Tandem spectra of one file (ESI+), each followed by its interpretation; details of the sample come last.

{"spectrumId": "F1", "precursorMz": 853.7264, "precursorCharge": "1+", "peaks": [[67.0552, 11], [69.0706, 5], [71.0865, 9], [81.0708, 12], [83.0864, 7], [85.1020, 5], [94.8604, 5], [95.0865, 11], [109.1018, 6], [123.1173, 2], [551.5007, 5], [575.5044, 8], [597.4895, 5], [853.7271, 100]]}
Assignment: Likely formula C53H98O6 ([M+Na]+, ion C53H98NaO6+). Likely class: Glycerolipids. RT 991 s.
Fragment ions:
- m/z 853.7271 C53H98NaO6+ (precursor)
- m/z 597.4895 C37H66NaO4+
- m/z 123.1173 C9H15+
- m/z 109.1018 C8H13+
- m/z 95.0865 C7H11+
- m/z 85.1020 C6H13+
- m/z 83.0864 C6H11+
- m/z 81.0708 C6H9+
- m/z 71.0865 C5H11+
- m/z 69.0706 C5H9+
- m/z 67.0552 C5H7+

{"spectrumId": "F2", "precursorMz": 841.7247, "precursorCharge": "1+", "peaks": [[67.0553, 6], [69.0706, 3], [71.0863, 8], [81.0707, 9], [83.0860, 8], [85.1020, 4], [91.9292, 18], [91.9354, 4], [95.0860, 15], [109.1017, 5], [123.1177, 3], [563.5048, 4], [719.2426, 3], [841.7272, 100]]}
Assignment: Ion formula probably C52H98NaO6+. Likely class: Glycerolipids. RT 997 s.
Fragment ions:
- m/z 841.7272 C52H98NaO6+ (precursor)
- m/z 123.1177 C9H15+
- m/z 109.1017 C8H13+
- m/z 95.0860 C7H11+
- m/z 85.1020 C6H13+
- m/z 83.0860 C6H11+
- m/z 81.0707 C6H9+
- m/z 71.0863 C5H11+
- m/z 69.0706 C5H9+
- m/z 67.0553 C5H7+

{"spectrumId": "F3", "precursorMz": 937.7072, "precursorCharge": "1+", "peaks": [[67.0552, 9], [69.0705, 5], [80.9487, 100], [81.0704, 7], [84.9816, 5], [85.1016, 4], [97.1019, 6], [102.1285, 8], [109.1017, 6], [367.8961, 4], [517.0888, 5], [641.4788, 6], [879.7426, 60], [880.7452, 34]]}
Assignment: Low-mass fragments fit 109.1017 C8H13+, 102.1285 C6H16N+, 97.1019 C7H13+, 81.0704 C6H9+, 67.0552 C5H7+. RT 992 s.

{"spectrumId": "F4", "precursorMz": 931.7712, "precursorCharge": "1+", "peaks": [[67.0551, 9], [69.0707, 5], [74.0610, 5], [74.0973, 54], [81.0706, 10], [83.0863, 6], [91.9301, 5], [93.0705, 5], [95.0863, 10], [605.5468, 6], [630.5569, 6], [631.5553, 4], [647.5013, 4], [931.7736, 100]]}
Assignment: Ion formula probably C59H104NaO6+. RT 1005 s.

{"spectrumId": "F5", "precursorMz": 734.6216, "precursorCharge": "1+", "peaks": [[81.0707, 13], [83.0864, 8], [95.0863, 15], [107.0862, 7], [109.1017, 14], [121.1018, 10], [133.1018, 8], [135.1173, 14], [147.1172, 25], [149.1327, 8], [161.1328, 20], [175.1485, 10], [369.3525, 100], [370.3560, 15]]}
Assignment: Low-mass fragments fit 161.1328 C12H17+, 149.1327 C11H17+, 147.1172 C11H15+, 135.1173 C10H15+, 133.1018 C10H13+, 121.1018 C9H13+, 109.1017 C8H13+, 107.0862 C8H11+, 95.0863 C7H11+, 83.0864 C6H11+, 81.0707 C6H9+. RT 988 s.

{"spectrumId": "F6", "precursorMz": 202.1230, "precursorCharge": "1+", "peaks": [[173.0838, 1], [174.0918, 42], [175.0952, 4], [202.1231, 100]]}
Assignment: Tentatively 6-ethoxy-2,4-dimethylquinoline, CCOc1ccc2nc(C)cc(C)c2c1 (C13H15NO, [M+H]+). RT 1004 s.
Fragment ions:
- m/z 202.1231 C13H16NO+ (precursor)
- m/z 174.0918 C11H12NO+
Chance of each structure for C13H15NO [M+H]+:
- 6-ethoxy-2,4-dimethylquinoline, CCOc1ccc2nc(C)cc(C)c2c1, p=66%
- none of these, p=34%

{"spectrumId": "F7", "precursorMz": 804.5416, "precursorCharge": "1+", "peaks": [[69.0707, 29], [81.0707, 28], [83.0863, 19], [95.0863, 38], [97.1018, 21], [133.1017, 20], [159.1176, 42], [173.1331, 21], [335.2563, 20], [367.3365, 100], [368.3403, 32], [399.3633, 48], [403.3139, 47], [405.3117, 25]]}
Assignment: Low-mass fragments fit 173.1331 C13H17+, 159.1176 C12H15+, 133.1017 C10H13+, 97.1018 C7H13+, 95.0863 C7H11+, 83.0863 C6H11+, 81.0707 C6H9+, 69.0707 C5H9+. RT 985 s.

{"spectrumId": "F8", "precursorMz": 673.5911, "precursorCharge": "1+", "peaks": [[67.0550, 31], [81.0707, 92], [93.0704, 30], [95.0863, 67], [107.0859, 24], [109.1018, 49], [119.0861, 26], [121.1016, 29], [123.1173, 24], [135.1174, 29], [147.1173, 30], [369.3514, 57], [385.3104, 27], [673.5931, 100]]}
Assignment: Likely the lipid CE 20:4 (C47H76O2, [M+H]+). RT 1006 s.
Fragment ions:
- m/z 673.5931 C47H77O2+ (precursor)
- m/z 385.3104 C26H41O2+
- m/z 147.1173 C11H15+
- m/z 135.1174 C10H15+
- m/z 123.1173 C9H15+
- m/z 121.1016 C9H13+
- m/z 119.0861 C9H11+
- m/z 109.1018 C8H13+
- m/z 107.0859 C8H11+
- m/z 95.0863 C7H11+
- m/z 93.0704 C7H9+
- m/z 81.0707 C6H9+
- m/z 67.0550 C5H7+

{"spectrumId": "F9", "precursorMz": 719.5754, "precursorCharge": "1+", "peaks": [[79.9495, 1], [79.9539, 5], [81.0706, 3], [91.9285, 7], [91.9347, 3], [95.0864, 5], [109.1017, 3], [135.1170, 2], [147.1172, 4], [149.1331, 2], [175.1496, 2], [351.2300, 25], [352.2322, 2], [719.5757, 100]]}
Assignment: Likely the lipid CE 22:6 (C49H76O2, [M+Na]+). RT 995 s.
Fragment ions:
- m/z 719.5757 C49H76NaO2+ (precursor)
- m/z 351.2300 C22H32NaO2+
- m/z 175.1496 C13H19+
- m/z 149.1331 C11H17+
- m/z 147.1172 C11H15+
- m/z 135.1170 C10H15+
- m/z 109.1017 C8H13+
- m/z 95.0864 C7H11+
- m/z 81.0706 C6H9+

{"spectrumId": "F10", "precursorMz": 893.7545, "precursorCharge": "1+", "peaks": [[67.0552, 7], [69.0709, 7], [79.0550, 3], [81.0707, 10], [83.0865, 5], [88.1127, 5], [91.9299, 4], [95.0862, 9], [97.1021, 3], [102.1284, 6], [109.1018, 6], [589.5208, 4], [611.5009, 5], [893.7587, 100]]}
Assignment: Ion formula probably C56H102NaO6+. RT 997 s.
Fragment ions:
- m/z 893.7587 C56H102NaO6+ (precursor)
- m/z 611.5009 C38H68NaO4+
- m/z 109.1018 C8H13+
- m/z 97.1021 C7H13+
- m/z 95.0862 C7H11+
- m/z 83.0865 C6H11+
- m/z 81.0707 C6H9+
- m/z 79.0550 C6H7+
- m/z 69.0709 C5H9+
- m/z 67.0552 C5H7+

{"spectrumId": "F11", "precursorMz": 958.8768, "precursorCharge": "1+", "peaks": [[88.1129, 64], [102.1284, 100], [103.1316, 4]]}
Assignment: Ion formula probably C61H116NO6+. A better scan would help confirm this. RT 997 s.

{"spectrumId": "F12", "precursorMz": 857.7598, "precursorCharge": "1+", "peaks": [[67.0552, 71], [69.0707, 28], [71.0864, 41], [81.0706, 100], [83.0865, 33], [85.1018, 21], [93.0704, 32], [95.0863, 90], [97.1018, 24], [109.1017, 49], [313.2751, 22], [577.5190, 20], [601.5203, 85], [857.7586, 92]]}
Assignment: Likely formula C55H100O6 ([M+H]+, ion C55H101O6+). RT 990 s.
Fragment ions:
- m/z 857.7586 C55H101O6+ (precursor)
- m/z 601.5203 C39H69O4+
- m/z 577.5190 C37H69O4+
- m/z 313.2751 C19H37O3+
- m/z 109.1017 C8H13+
- m/z 97.1018 C7H13+
- m/z 95.0863 C7H11+
- m/z 93.0704 C7H9+
- m/z 85.1018 C6H13+
- m/z 83.0865 C6H11+
- m/z 81.0706 C6H9+
- m/z 71.0864 C5H11+
- m/z 69.0707 C5H9+
- m/z 67.0552 C5H7+

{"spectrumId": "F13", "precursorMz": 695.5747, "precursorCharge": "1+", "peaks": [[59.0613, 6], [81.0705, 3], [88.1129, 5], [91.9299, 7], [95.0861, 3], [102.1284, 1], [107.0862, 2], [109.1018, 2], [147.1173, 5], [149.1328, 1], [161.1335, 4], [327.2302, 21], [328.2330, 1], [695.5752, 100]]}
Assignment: A weak lead: CE 20:4, C47H76O2, [M+Na]+. RT 1002 s.
Fragment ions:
- m/z 695.5752 C47H76NaO2+ (precursor)
- m/z 327.2302 C20H32NaO2+
- m/z 161.1335 C12H17+
- m/z 149.1328 C11H17+
- m/z 147.1173 C11H15+
- m/z 109.1018 C8H13+
- m/z 107.0862 C8H11+
- m/z 95.0861 C7H11+
- m/z 81.0705 C6H9+

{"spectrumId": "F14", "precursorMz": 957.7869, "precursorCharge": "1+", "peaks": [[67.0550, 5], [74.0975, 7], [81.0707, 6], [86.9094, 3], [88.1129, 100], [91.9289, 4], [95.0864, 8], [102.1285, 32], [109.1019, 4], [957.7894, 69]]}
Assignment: Composition C61H106NaO6+; not identified further. Another ion of the same compound would help confirm this. Much of the strong signal is not assigned to this ion. RT 998 s.

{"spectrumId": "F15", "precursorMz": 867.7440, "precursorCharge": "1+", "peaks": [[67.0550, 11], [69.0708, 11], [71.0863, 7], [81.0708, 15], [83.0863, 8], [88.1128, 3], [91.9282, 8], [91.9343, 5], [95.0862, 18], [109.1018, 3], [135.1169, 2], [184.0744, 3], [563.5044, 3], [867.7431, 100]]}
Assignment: Ion formula probably C54H100NaO6+. RT 996 s.
Fragment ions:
- m/z 867.7431 C54H100NaO6+ (precursor)
- m/z 184.0744 C9H12O4+•
- m/z 135.1169 C10H15+
- m/z 109.1018 C8H13+
- m/z 95.0862 C7H11+
- m/z 83.0863 C6H11+
- m/z 81.0708 C6H9+
- m/z 71.0863 C5H11+
- m/z 69.0708 C5H9+
- m/z 67.0550 C5H7+

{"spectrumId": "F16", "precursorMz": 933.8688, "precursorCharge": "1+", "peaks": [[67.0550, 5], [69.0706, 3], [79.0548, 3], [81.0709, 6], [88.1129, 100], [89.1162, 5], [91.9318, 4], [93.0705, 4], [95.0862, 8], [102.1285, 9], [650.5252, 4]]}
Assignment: Ion formula probably C59H114NO6+. Likely class: Glycerolipids. What was isolated is the M+1 isotope of that ion. RT 1001 s.

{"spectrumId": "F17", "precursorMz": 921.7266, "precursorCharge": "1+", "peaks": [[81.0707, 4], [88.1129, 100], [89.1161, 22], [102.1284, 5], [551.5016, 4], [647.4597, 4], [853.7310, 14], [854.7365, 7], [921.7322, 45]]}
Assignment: Low-mass fragments fit 102.1284 C6H16N+, 88.1129 C5H14N+. RT 993 s.

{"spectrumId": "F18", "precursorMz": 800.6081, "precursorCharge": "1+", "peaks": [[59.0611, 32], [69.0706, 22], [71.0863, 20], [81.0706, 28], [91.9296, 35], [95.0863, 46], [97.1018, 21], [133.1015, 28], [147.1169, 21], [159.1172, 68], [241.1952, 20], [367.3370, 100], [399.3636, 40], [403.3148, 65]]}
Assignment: Low-mass fragments fit 159.1172 C12H15+, 147.1169 C11H15+, 133.1015 C10H13+, 97.1018 C7H13+, 95.0863 C7H11+, 81.0706 C6H9+, 71.0863 C5H11+, 69.0706 C5H9+, 59.0611 C2H7N2+. RT 985 s.

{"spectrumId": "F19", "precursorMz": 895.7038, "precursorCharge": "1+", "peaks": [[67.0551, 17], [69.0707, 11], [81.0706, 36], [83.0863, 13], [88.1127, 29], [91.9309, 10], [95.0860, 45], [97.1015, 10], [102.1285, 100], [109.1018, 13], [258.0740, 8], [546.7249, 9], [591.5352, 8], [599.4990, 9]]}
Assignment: Low-mass fragments fit 109.1018 C8H13+, 102.1285 C6H16N+, 97.1015 C7H13+, 95.0860 C7H11+, 88.1127 C5H14N+, 83.0863 C6H11+, 81.0706 C6H9+, 69.0707 C5H9+, 67.0551 C5H7+. RT 997 s.

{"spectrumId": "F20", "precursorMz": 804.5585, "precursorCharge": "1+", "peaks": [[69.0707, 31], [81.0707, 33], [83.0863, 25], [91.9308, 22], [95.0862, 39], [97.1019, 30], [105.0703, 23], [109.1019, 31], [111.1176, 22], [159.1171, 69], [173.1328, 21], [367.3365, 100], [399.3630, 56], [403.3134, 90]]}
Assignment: Low-mass fragments fit 173.1328 C13H17+, 159.1171 C12H15+, 111.1176 C8H15+, 109.1019 C8H13+, 105.0703 C8H9+, 97.1019 C7H13+, 95.0862 C7H11+, 83.0863 C6H11+, 81.0707 C6H9+, 69.0707 C5H9+. RT 992 s.

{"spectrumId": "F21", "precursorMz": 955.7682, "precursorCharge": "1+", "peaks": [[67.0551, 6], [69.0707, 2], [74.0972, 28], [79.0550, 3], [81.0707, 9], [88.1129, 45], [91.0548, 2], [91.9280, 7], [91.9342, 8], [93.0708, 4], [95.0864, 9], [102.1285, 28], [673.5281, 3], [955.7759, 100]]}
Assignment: Ion formula probably C61H104NaO6+. Much of the strong signal is not assigned to this ion. RT 984 s.

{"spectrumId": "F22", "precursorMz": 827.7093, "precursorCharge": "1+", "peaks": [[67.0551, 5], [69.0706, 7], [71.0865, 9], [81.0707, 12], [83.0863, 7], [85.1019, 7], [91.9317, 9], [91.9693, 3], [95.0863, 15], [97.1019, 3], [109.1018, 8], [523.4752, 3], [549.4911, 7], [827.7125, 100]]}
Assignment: Likely formula C51H96O6 ([M+Na]+, ion C51H96NaO6+). Likely class: Glycerolipids. RT 986 s.
Fragment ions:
- m/z 827.7125 C51H96NaO6+ (precursor)
- m/z 109.1018 C8H13+
- m/z 97.1019 C7H13+
- m/z 95.0863 C7H11+
- m/z 85.1019 C6H13+
- m/z 83.0863 C6H11+
- m/z 81.0707 C6H9+
- m/z 71.0865 C5H11+
- m/z 69.0706 C5H9+
- m/z 67.0551 C5H7+

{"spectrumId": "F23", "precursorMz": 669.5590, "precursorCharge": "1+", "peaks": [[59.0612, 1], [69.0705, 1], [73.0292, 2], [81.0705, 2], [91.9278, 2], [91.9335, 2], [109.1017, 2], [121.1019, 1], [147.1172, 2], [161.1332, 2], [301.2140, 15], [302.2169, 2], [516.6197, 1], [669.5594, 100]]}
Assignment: Likely the lipid CE 18:3 (C45H74O2, [M+Na]+). RT 998 s.
Fragment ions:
- m/z 669.5594 C45H74NaO2+ (precursor)
- m/z 301.2140 C18H30NaO2+
- m/z 161.1332 C12H17+
- m/z 147.1172 C11H15+
- m/z 121.1019 C9H13+
- m/z 109.1017 C8H13+
- m/z 81.0705 C6H9+
- m/z 73.0292 C3H5O2+
- m/z 69.0705 C5H9+

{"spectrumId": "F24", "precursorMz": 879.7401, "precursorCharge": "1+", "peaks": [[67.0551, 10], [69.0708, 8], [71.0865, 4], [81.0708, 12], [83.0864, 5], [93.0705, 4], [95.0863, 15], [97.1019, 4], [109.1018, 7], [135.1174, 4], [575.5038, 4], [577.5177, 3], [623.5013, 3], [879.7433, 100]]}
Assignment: Likely formula C55H100O6 ([M+Na]+, ion C55H100NaO6+). Likely class: Glycerolipids. RT 987 s.
Fragment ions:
- m/z 879.7433 C55H100NaO6+ (precursor)
- m/z 623.5013 C39H68NaO4+
- m/z 577.5177 C35H70NaO4+
- m/z 135.1174 C10H15+
- m/z 109.1018 C8H13+
- m/z 97.1019 C7H13+
- m/z 95.0863 C7H11+
- m/z 93.0705 C7H9+
- m/z 83.0864 C6H11+
- m/z 81.0708 C6H9+
- m/z 71.0865 C5H11+
- m/z 69.0708 C5H9+
- m/z 67.0551 C5H7+

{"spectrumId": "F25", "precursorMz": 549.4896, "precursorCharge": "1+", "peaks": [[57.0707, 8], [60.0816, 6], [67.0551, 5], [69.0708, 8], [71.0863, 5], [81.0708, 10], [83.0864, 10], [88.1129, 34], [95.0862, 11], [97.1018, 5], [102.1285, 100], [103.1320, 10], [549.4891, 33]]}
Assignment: Composition C35H65O4+; not identified further. A better scan would help confirm this. Much of the strong signal is not assigned to this ion. RT 989 s.

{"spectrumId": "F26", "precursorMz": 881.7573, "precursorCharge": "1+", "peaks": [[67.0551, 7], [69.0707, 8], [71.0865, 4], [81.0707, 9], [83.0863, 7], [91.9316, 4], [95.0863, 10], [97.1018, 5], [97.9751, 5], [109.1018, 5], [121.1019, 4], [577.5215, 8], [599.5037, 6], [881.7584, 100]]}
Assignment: Likely formula C55H102O6 ([M+Na]+, ion C55H102NaO6+). Likely class: Glycerolipids. RT 1005 s.
Fragment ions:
- m/z 881.7584 C55H102NaO6+ (precursor)
- m/z 121.1019 C9H13+
- m/z 109.1018 C8H13+
- m/z 97.1018 C7H13+
- m/z 95.0863 C7H11+
- m/z 83.0863 C6H11+
- m/z 81.0707 C6H9+
- m/z 71.0865 C5H11+
- m/z 69.0707 C5H9+
- m/z 67.0551 C5H7+

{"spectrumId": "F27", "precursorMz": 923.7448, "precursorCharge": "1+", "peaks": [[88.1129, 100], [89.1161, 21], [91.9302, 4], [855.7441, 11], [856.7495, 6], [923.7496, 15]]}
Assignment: Ion formula probably C57H104KO6+. Another ion of the same compound would help confirm this. Much of the strong signal is not assigned to this ion. RT 1006 s.

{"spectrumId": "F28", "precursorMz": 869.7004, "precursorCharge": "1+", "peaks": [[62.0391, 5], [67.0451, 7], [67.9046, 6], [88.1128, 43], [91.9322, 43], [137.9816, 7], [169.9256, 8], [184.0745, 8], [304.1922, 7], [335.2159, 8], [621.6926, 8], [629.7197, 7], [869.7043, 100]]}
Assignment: Ion formula probably C53H98KO6+. Another ion of the same compound would help confirm this. RT 989 s.

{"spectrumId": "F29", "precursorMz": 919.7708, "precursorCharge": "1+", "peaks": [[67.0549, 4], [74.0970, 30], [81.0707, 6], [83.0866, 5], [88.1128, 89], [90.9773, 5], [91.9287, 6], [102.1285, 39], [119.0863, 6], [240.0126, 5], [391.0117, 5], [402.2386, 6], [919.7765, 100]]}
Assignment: Ion formula probably C58H104NaO6+. Another ion of the same compound would help confirm this. Much of the strong signal is not assigned to this ion. RT 1002 s.

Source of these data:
Organism: Homo sapiens
Mass spectrometer: Q-Exactive
Preparation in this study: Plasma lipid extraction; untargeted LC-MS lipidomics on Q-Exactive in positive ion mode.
Method: positive mode LC-MS, Q-Exactive
Clinical group: normal control
Material: plasma
Dataset: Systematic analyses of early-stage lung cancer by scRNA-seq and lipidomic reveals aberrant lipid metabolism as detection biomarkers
